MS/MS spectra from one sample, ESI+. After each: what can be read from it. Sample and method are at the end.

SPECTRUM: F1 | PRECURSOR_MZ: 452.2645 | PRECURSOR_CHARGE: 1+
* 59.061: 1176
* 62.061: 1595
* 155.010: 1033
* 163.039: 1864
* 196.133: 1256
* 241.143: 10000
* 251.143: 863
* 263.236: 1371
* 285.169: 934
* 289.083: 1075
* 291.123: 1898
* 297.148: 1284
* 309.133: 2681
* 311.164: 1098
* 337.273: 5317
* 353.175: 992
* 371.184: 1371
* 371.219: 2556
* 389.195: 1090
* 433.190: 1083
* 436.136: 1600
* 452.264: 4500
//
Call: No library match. No confident formula. Low-mass fragments fit 62.061 C2H8NO+, 59.061 C2H7N2+. Observed at 1951 s.

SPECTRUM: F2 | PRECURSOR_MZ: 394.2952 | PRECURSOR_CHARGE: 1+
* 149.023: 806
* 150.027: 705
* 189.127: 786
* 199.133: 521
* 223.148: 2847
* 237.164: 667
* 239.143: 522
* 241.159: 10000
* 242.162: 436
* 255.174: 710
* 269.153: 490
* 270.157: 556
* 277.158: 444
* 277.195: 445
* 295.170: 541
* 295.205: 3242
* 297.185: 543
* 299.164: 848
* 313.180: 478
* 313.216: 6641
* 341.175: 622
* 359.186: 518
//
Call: Likely formula C23H36O4 ([M+NH4]+, ion C23H40NO4+). Some main peaks are unassigned, so the spectrum may be mixed. Observed at 1958 s.

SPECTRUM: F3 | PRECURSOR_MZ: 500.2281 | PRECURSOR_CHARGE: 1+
* 69.071: 146
* 199.133: 277
* 200.136: 249
* 220.060: 1271 C11H10NO4+
* 222.076: 2069 C11H12NO4+
* 328.081: 148
* 342.097: 272
* 353.102: 129
* 371.112: 308
* 378.133: 165
* 396.144: 8086 C22H22NO6+
* 397.147: 504
* 414.154: 10000 C22H24NO7+
* 415.158: 641
* 432.165: 1095 C22H26NO8+
//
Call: Likely formula C27H33NO8 ([M+H]+, ion C27H34NO8+). (p = 0.72). Observed at 1954 s.

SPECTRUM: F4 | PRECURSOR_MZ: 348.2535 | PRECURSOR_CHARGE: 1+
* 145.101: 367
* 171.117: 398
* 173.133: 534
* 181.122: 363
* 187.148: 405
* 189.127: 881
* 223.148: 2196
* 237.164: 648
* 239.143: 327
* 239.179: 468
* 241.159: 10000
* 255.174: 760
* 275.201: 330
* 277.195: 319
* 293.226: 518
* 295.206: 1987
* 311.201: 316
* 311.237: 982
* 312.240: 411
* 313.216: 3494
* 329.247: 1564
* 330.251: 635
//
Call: Likely formula C21H30O3 ([M+NH4]+, ion C21H34NO3+). Some main peaks are unassigned, so the spectrum may be mixed. Observed at 1950 s.

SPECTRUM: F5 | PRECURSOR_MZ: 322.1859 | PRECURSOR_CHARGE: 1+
* 89.060: 961 C4H9O2+
* 101.060: 1056 C5H9O2+
* 109.101: 695 C8H13+
* 111.117: 482 C8H15+
* 133.086: 903 C6H13O3+
* 135.117: 502 C10H15+
* 149.023: 1539 C8H5O3+
* 151.097: 1348 C6H15O4+
* 155.107: 799 C9H15O2+
* 157.050: 10000 C7H9O4+
* 160.039: 587 C9H6NO2+
* 171.138: 581 C10H19O2+
* 197.154: 1252 C12H21O2+
* 199.133: 6279 C11H19O3+
* 203.091: 4065 C9H15O5+
* 215.164: 8813 C12H23O3+
* 216.168: 1736
* 223.148: 614
* 278.118: 857
* 280.144: 812
* 295.205: 640
* 299.062: 1094
//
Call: Likely formula C14H24O7 ([M+NH4]+, ion C14H28NO7+). (p = 0.73). Observed at 1946 s.

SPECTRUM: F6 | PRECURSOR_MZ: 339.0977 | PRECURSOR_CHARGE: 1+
* 160.039: 2262 C9H6NO2+
* 163.039: 10000 C9H7O3+
* 164.042: 190
* 215.164: 256
* 223.148: 115
* 237.164: 121
* 265.159: 159
* 321.185: 173
//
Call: Likely formula C18H14N2O5 ([M+H]+, ion C18H15N2O5+). (p = 0.70). Observed at 1953 s.
Candidates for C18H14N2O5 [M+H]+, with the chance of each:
  11% COC(=O)c1ccccc1C(=O)NCN1C(=O)c2ccccc2C1=O (in silico)
  89% something else

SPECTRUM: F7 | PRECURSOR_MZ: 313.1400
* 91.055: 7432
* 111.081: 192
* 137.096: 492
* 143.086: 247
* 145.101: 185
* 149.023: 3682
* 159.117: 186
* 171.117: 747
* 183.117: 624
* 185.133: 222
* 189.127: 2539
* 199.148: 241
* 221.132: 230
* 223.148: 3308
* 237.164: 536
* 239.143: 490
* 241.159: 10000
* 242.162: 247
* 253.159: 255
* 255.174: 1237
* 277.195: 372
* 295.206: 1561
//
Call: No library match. No confident formula. Low-mass fragments fit 171.117 C13H15+, 91.055 C7H7+. Observed at 1959 s.

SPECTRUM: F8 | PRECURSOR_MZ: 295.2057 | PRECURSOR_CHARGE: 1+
* 97.065: 244 C6H9O+
* 157.050: 3901
* 158.053: 633
* 171.117: 412 C13H15+
* 185.133: 452 C14H17+
* 197.132: 263 C15H17+
* 199.148: 1482 C15H19+
* 203.091: 827
* 213.164: 267 C16H21+
* 221.133: 566 C17H17+
* 223.148: 3184 C17H19+
* 224.152: 189
* 225.164: 205 C17H21+
* 235.148: 500 C18H19+
* 237.164: 5093 C18H21+
* 238.167: 279
* 239.143: 345 C17H19O+
* 239.179: 372 C18H23+
* 251.179: 290 C19H23+
* 253.159: 252 C18H21O+
* 277.195: 1904 C21H25+
* 295.206: 10000 C21H27O+ (precursor)
//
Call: Tentative composition C21H27O+. (p = 0.82). Observed at 1953 s.
Candidates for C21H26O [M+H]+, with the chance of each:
  18% CC1CC=C2C3=C(CCC21C)C1(C)CCC(=O)C=C1C1CC31
  7% CC1CC=C2C3=C(CCC21)C1(C)CCC(=O)C=C1C1(CC1)C3
  75% something else

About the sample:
Sample origin: Aspergillus nidulans
Acquired on: Q Exactive
Preparation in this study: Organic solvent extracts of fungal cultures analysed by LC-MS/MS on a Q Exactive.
Sample: genotype: wild type; strain: FGSC A4; extract: organic solvent extract
Study: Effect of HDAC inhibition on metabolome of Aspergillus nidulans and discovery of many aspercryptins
